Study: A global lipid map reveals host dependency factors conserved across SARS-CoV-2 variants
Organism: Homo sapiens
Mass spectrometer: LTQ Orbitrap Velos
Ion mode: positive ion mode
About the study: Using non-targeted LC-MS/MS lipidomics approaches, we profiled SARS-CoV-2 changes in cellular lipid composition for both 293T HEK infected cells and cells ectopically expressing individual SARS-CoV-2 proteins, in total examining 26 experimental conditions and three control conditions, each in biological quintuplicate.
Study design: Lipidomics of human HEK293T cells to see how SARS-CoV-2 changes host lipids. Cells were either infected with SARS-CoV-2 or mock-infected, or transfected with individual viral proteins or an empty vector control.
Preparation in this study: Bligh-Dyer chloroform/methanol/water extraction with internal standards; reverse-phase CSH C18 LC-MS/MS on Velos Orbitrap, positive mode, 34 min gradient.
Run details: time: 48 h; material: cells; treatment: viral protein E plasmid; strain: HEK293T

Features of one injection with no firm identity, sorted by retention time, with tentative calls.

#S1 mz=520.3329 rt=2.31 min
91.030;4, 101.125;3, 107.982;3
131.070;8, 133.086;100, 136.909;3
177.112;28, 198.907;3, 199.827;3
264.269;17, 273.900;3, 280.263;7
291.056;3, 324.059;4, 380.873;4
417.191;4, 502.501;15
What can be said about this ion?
Likely undecaethylene glycol, OCCOCCOCCOCCOCCOCCOCCOCCOCCOCCOCCO (C22H46O12, [M+NH4]+). Likely class: Organooxygen compounds. Estimated probability 0.82.
Peaks: 280.263: C18H34NO+; 264.269: C18H34N+; 177.112: C8H17O4+ (piece *CCOCCOCCOCCO); 133.086: C6H13O3+ (piece *CCOCCOCCO); 131.070: C6H11O3+
Structure candidates for C22H46O12 [M+NH4]+, most likely first: undecaethylene glycol, OCCOCCOCCOCCOCCOCCOCCOCCOCCOCCOCCO 82%; other 18%

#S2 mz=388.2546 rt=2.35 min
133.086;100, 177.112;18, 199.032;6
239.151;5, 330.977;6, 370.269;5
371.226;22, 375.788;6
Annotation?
Likely Octaethylene glycol, OCCOCCOCCOCCOCCOCCOCCOCCO (C16H34O9, [M+NH4]+). Likely class: Organooxygen compounds. Estimated probability 0.90.
Peaks: 177.112: C8H17O4+ (piece *CCOCCOCCOCCO); 133.086: C6H13O3+ (piece *CCOCCOCCO)
Structure candidates for C16H34O9 [M+NH4]+, most likely first: Octaethylene glycol, OCCOCCOCCOCCOCCOCCOCCOCCO 90%; other 10%

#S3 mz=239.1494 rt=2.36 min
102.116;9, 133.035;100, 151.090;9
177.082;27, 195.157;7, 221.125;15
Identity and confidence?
Composition C10H23O6+; not identified further. This scan alone may not settle the call. Some main peaks are unassigned, so the spectrum may be mixed.

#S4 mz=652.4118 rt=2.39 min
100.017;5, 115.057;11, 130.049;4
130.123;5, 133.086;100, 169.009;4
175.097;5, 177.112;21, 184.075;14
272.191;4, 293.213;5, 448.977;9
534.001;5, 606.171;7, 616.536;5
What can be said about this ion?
Likely HO-PEG14-OH, OCCOCCOCCOCCOCCOCCOCCOCCOCCOCCOCCOCCOCCOCCO (C28H58O15, [M+NH4]+). This scan alone may not settle the call. Estimated probability 0.72.
Peaks: 177.112: C8H17O4+ (piece *CCOCCOCCOCCO); 175.097: C8H15O4+; 133.086: C6H13O3+ (piece *CCOCCOCCO)
Structure candidates for C28H58O15 [M+NH4]+, most likely first: HO-PEG14-OH, OCCOCCOCCOCCOCCOCCOCCOCCOCCOCCOCCOCCOCCOCCO 72%; other 28%

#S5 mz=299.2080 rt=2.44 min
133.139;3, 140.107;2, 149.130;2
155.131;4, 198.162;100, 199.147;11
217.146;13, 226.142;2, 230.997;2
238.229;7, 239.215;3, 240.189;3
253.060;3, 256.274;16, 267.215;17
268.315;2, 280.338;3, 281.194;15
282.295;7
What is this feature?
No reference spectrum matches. Formula candidates: C14H27N4O3+, score 0.37.

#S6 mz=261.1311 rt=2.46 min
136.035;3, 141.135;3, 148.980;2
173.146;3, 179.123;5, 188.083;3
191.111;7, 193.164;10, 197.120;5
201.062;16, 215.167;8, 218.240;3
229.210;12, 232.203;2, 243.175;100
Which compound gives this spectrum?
Best ion formula, uncertain: C10H22NaO6+. This scan alone may not settle the call. Some main peaks are unassigned, so the spectrum may be mixed.

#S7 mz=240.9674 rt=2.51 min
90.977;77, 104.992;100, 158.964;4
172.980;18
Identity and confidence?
Probably not a sample metabolite as such: salt cluster ion, C4H5O6Na4+. Estimated probability 0.97.

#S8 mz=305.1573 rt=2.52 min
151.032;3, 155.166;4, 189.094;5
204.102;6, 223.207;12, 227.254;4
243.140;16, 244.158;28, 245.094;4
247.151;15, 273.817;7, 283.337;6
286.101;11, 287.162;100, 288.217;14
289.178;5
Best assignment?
Best ion formula, uncertain: C12H26NaO7+. Another ion of the same compound would help confirm this. Some main peaks are unassigned, so the spectrum may be mixed.

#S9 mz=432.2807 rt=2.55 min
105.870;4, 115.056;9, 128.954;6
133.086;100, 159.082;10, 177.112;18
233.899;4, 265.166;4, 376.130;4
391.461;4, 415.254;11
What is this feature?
Best ion formula, uncertain: C18H42NO10+. Another ion of the same compound would help confirm this. Estimated probability 0.64.
Peaks: 415.254: C18H39O10+ (loss of NH3); 177.112: C8H17O4+; 133.086: C6H13O3+

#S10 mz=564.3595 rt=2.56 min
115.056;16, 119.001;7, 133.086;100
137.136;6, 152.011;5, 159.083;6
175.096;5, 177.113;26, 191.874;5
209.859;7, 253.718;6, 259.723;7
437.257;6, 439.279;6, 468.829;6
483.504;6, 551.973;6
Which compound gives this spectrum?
Likely dodecaethylene glycol, OCCOCCOCCOCCOCCOCCOCCOCCOCCOCCOCCOCCO (C24H50O13, [M+NH4]+). Likely class: Organooxygen compounds. Estimated probability 0.71.
Peaks: 177.113: C8H17O4+ (piece *CCOCCOCCOCCO); 175.096: C8H15O4+; 133.086: C6H13O3+ (piece *CCOCCOCCO)
Structure candidates for C24H50O13 [M+NH4]+, most likely first: dodecaethylene glycol, OCCOCCOCCOCCOCCOCCOCCOCCOCCOCCOCCOCCO 71%; other 29%

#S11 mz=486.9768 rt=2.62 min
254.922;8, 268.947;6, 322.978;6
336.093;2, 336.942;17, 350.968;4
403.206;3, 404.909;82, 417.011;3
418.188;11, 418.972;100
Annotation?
Reads as inorganic or metal-containing ion. Estimated probability 0.65.

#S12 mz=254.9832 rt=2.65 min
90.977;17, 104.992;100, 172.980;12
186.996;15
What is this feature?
Probably not a sample metabolite as such: salt cluster ion, C5H7O6Na4+. Estimated probability 0.97.

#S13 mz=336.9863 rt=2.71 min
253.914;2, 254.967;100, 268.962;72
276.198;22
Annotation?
Reads as inorganic or metal-containing ion. Estimated probability 0.65.

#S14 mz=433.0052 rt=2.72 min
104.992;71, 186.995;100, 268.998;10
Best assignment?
Probably not a sample metabolite as such: salt cluster ion, C10H15O10Na6+. Estimated probability 0.87.

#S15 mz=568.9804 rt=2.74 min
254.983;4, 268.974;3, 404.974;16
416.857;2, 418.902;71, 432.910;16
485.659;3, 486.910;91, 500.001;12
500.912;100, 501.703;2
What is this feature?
Reads as inorganic or metal-containing ion. Estimated probability 0.65.
